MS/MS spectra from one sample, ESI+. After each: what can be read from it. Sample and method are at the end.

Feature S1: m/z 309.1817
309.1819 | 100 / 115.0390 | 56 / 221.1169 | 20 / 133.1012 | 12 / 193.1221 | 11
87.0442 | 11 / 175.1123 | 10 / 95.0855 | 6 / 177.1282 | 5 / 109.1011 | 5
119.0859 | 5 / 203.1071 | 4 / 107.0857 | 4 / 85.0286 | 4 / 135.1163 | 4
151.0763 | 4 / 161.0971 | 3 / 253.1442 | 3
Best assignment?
Fragments with one fitting formula: 135.1163 C10H15+, 133.1012 C10H13+, 119.0859 C9H11+, 115.0390 C5H7O3+, 109.1011 C8H13+, 107.0857 C8H11+, 95.0855 C7H11+, 87.0442 C4H7O2+, 85.0286 C4H5O2+. No confident formula. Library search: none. Retention 614 s.

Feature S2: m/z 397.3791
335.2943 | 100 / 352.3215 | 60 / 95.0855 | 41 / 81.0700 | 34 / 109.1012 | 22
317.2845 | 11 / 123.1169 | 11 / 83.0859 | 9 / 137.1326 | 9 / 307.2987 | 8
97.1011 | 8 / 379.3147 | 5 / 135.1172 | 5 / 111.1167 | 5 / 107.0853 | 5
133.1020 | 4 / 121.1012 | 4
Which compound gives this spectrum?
Fragments with one fitting formula: 137.1326 C10H17+, 123.1169 C9H15+, 109.1012 C8H13+, 97.1011 C7H13+, 95.0855 C7H11+, 83.0859 C6H11+, 81.0700 C6H9+. No confident formula. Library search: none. Retention 660 s.

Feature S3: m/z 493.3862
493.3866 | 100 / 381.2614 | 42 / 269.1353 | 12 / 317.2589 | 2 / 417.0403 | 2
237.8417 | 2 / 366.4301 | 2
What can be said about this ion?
No confident formula. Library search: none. Retention 727 s.

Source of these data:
Source given for the study: environmental samples
MS platform: Q Exactive
Method: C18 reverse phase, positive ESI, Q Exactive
Latitude and longitude as deposited: 34.85 N, 121.50 W
Extract: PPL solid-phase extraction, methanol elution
Material: seawater dissolved organic matter
Study: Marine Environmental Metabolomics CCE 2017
